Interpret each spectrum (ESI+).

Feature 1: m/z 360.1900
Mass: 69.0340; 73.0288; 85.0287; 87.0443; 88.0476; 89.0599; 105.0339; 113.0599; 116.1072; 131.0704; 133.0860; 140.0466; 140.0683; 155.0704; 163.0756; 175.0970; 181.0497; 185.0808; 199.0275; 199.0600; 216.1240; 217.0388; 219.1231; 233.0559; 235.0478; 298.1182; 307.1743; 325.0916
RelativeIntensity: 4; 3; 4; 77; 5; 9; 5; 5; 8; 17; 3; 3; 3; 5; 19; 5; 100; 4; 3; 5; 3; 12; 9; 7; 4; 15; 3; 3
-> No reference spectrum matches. No formula scored well. Low-mass fragments fit 89.0599 C4H9O2+, 87.0443 C4H7O2+. Retention time: 96 s.

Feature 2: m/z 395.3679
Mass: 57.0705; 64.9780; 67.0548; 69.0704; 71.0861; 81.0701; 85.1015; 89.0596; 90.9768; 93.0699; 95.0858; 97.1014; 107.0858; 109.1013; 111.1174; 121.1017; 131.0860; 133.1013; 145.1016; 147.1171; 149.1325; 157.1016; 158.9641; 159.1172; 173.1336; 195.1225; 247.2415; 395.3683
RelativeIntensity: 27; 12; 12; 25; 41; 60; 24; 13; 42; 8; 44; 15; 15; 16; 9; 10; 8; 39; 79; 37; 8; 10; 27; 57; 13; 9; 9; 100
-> C29H47+; most likely C29H50O2 as [M+H-2H2O]+. No structure assigned. Likely class: Steroids and steroid derivatives. Retention time: 408 s.
Peaks:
- 395.3683 C29H47+ precursor
- 247.2415 C18H31+ (loss of C11H16)
- 173.1336 C13H17+
- 159.1172 C12H15+
- 157.1016 C12H13+
- 149.1325 C11H17+
- 147.1171 C11H15+
- 145.1016 C11H13+
- 133.1013 C10H13+
- 131.0860 C10H11+
- 121.1017 C9H13+
- 111.1174 C8H15+
- 109.1013 C8H13+
- 107.0858 C8H11+
- 97.1014 C7H13+
- 95.0858 C7H11+
- 93.0699 C7H9+
- 85.1015 C6H13+
- 81.0701 C6H9+
- 71.0861 C5H11+
- 69.0704 C5H9+
- 67.0548 C5H7+
- 57.0705 C4H9+

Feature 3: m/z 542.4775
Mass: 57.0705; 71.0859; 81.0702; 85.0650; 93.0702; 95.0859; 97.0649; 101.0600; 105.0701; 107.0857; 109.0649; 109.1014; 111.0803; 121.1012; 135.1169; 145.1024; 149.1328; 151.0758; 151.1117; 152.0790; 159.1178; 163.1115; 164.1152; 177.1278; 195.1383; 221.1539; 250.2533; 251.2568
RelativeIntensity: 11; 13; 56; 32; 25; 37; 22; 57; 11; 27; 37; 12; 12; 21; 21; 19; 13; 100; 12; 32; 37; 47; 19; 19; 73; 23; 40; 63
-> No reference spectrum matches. No formula scored well. Low-mass fragments fit 159.1178 C12H15+, 149.1328 C11H17+, 145.1024 C11H13+, 135.1169 C10H15+, 121.1012 C9H13+, 109.1014 C8H13+, 107.0857 C8H11+, 105.0701 C8H9+, 95.0859 C7H11+, 93.0702 C7H9+, 81.0702 C6H9+, 71.0859 C5H11+, 57.0705 C4H9+. Retention time: 358 s.

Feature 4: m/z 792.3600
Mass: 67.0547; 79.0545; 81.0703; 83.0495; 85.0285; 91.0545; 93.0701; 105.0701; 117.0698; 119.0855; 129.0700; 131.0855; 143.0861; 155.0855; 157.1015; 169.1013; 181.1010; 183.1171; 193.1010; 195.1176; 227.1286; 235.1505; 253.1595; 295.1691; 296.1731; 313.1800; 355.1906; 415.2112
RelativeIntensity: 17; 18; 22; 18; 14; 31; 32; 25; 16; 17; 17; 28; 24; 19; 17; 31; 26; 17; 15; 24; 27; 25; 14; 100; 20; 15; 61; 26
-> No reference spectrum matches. No formula scored well. Low-mass fragments fit 169.1013 C13H13+, 157.1015 C12H13+, 155.0855 C12H11+, 143.0861 C11H11+, 131.0855 C10H11+, 129.0700 C10H9+, 119.0855 C9H11+, 117.0698 C9H9+, 105.0701 C8H9+, 93.0701 C7H9+, 91.0545 C7H7+, 85.0285 C4H5O2+, 81.0703 C6H9+, 79.0545 C6H7+, 67.0547 C5H7+. Retention time: 224 s.

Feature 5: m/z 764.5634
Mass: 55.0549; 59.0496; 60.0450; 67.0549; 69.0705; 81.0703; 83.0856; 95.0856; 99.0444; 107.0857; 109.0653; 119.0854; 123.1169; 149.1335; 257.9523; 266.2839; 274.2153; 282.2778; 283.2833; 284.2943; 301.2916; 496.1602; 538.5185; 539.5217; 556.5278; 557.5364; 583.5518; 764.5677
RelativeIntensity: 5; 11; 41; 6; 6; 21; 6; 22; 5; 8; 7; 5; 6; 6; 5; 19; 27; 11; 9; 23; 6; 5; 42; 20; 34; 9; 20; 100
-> Likely the lipid HexCer 36:2;O3 (C42H79NO9, [M+Na]+). Another ion of the same compound would help confirm this. Retention time: 377 s.
Peaks:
- 764.5677 C42H79NNaO9+ precursor
- 556.5278 C34H70NO4+
- 538.5185 C34H68NO3+
- 301.2916 C22H37+
- 284.2943 C18H38NO+
- 282.2778 C18H36NO+
- 266.2839 C18H36N+
- 149.1335 C11H17+
- 123.1169 C9H15+
- 119.0854 C9H11+
- 109.0653 C7H9O+
- 107.0857 C8H11+
- 99.0444 C5H7O2+
- 95.0856 C7H11+
- 83.0856 C6H11+
- 81.0703 C6H9+
- 69.0705 C5H9+
- 67.0549 C5H7+
- 60.0450 C2H6NO+
- 59.0496 C3H7O+
- 55.0549 C4H7+

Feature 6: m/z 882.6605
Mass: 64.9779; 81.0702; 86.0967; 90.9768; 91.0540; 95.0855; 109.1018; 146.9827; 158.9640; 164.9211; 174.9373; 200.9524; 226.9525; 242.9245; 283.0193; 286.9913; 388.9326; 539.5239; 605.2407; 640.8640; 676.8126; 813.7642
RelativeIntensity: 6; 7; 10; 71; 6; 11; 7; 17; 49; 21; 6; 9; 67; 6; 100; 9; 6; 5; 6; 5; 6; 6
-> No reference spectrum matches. No formula scored well. Low-mass fragments fit 109.1018 C8H13+, 95.0855 C7H11+, 91.0540 C7H7+, 86.0967 C5H12N+, 81.0702 C6H9+. Retention time: 462 s.

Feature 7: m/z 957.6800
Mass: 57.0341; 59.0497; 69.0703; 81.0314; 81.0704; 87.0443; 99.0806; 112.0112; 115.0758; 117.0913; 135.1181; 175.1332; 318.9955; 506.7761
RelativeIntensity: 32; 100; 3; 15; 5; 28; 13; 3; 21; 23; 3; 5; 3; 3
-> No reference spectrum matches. No formula scored well. Low-mass fragments fit 87.0443 C4H7O2+, 59.0497 C3H7O+, 57.0341 C3H5O+. Retention time: 426 s.

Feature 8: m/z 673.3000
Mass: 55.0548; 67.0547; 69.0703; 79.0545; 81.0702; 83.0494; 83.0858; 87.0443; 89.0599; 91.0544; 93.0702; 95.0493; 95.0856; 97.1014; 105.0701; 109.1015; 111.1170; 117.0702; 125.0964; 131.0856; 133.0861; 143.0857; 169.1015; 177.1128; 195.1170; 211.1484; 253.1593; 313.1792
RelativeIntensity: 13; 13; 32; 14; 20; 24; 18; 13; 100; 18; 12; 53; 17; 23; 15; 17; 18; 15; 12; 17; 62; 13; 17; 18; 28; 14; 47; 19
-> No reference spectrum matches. Ranked ion formulas (unconfirmed): C39H45O10+ 0.14. Low-mass fragments fit 169.1015 C13H13+, 143.0857 C11H11+, 131.0856 C10H11+, 117.0702 C9H9+, 111.1170 C8H15+, 109.1015 C8H13+, 105.0701 C8H9+, 97.1014 C7H13+, 95.0856 C7H11+, 93.0702 C7H9+, 91.0544 C7H7+, 89.0599 C4H9O2+, 87.0443 C4H7O2+, 83.0858 C6H11+, 81.0702 C6H9+, 79.0545 C6H7+, 69.0703 C5H9+, 67.0547 C5H7+, 55.0548 C4H7+. Retention time: 211 s.

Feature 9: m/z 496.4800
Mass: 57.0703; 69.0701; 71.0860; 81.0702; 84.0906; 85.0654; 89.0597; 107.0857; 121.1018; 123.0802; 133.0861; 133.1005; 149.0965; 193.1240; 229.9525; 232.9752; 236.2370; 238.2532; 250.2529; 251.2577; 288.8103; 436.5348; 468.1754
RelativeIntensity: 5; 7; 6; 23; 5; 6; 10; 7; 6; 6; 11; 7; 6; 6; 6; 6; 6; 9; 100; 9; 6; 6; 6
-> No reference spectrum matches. No formula scored well. Low-mass fragments fit 121.1018 C9H13+, 107.0857 C8H11+, 89.0597 C4H9O2+, 85.0654 C5H9O+, 81.0702 C6H9+, 71.0860 C5H11+, 69.0701 C5H9+, 57.0703 C4H9+. Retention time: 374 s.

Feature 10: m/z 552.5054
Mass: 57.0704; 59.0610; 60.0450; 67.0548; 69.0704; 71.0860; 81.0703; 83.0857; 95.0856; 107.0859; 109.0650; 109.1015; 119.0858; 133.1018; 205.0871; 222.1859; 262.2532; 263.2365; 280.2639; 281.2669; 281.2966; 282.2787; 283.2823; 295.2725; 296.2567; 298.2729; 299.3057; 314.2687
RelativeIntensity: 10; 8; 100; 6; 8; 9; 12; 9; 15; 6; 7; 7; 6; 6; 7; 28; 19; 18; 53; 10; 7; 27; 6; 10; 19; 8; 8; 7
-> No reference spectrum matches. No formula scored well. Low-mass fragments fit 133.1018 C10H13+, 119.0858 C9H11+, 109.1015 C8H13+, 107.0859 C8H11+, 95.0856 C7H11+, 83.0857 C6H11+, 81.0703 C6H9+, 71.0860 C5H11+, 69.0704 C5H9+, 67.0548 C5H7+, 60.0450 C2H6NO+, 59.0610 C2H7N2+, 57.0704 C4H9+. Retention time: 354 s.

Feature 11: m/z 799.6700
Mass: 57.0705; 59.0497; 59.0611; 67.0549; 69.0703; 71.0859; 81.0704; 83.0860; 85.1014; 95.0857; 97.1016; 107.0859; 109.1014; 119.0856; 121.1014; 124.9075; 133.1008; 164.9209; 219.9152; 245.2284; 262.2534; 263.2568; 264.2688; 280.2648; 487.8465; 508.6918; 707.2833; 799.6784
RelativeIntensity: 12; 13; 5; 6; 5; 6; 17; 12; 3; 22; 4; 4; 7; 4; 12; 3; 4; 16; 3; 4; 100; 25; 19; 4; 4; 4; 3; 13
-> Tentative composition C46H92N2O6P+. Retention time: 443 s.
Peaks:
- 799.6784 C46H92N2O6P+ precursor
- 280.2648 C18H34NO+
- 264.2688 C18H34N+
- 262.2534 C18H32N+
- 133.1008 C10H13+
- 121.1014 C9H13+
- 119.0856 C9H11+
- 109.1014 C8H13+
- 107.0859 C8H11+
- 95.0857 C7H11+
- 83.0860 C6H11+
- 81.0704 C6H9+
- 71.0859 C5H11+
- 69.0703 C5H9+
- 67.0549 C5H7+
- 59.0611 C2H7N2+
- 59.0497 C3H7O+
- 57.0705 C4H9+

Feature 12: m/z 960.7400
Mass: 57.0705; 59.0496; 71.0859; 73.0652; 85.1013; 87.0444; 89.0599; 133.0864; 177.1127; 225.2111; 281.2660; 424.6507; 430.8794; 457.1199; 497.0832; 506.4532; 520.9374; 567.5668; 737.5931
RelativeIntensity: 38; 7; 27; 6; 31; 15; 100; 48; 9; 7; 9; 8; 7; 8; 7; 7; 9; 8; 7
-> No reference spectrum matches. No formula scored well. Low-mass fragments fit 89.0599 C4H9O2+, 87.0444 C4H7O2+, 85.1013 C6H13+, 71.0859 C5H11+, 59.0496 C3H7O+, 57.0705 C4H9+. Retention time: 395 s.

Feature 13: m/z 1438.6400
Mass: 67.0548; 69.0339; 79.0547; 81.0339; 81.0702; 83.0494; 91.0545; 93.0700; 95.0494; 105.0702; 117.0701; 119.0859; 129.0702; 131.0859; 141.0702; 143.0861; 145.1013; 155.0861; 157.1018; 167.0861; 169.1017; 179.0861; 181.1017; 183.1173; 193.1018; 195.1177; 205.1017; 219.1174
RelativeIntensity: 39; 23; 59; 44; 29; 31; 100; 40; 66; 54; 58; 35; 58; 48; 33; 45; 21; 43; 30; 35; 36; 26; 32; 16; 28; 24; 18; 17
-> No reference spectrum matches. No formula scored well. Low-mass fragments fit 169.1017 C13H13+, 157.1018 C12H13+, 155.0861 C12H11+, 145.1013 C11H13+, 143.0861 C11H11+, 141.0702 C11H9+, 131.0859 C10H11+, 129.0702 C10H9+, 119.0859 C9H11+, 117.0701 C9H9+, 105.0702 C8H9+, 93.0700 C7H9+, 91.0545 C7H7+, 81.0702 C6H9+, 79.0547 C6H7+, 67.0548 C5H7+. Retention time: 294 s.

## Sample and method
Sample origin: Homo sapiens
Instrument: Q Exactive
Study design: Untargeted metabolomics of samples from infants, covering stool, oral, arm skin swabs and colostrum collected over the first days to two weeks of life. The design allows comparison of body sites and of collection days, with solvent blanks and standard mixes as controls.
Sample: time: day 2; extract: ethanol-water (9:1); method: C18 reverse phase, positive ESI, Q Exactive; material: feces
